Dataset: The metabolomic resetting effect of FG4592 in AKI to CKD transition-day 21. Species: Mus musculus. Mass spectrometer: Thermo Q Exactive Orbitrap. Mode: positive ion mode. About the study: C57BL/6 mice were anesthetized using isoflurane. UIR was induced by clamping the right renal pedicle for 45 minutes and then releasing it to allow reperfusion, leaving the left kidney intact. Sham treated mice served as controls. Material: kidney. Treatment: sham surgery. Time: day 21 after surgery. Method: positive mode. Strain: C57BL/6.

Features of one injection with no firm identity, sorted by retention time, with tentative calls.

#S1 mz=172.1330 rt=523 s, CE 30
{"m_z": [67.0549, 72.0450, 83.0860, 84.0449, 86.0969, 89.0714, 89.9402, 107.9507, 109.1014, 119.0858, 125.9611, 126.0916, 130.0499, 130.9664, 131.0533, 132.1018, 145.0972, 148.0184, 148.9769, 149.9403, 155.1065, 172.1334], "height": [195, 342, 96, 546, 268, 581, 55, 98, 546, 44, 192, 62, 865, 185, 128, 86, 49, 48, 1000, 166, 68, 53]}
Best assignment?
Fragment formulas: 109.1014 C8H13+, 84.0449 C4H6NO+. Likely formula C9H17NO2 ([M+H]+, ion C9H18NO2+). Much of the strong signal is not assigned to this ion. The spectrum may be mixed.

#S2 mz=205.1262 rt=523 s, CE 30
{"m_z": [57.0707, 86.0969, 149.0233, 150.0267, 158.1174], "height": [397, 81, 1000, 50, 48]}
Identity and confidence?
The ion is C9H18NO4+. What was isolated is the M+1 isotope of that ion. The spectrum may be mixed.

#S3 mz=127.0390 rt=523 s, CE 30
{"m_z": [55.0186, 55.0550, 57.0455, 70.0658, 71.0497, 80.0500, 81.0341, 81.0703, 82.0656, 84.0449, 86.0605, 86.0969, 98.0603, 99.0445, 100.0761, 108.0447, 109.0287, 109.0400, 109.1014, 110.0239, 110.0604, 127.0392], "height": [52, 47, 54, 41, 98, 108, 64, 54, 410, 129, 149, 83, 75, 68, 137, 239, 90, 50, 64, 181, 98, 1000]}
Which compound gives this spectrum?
Neutral losses: H2O to 109.0287, CO to 99.0445, CH2O2 to 81.0341. By mass alone: 109.0287 C6H5O2+, 99.0445 C5H7O2+, 81.0341 C5H5O+, 71.0497 C4H7O+. Formula: undetermined. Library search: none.
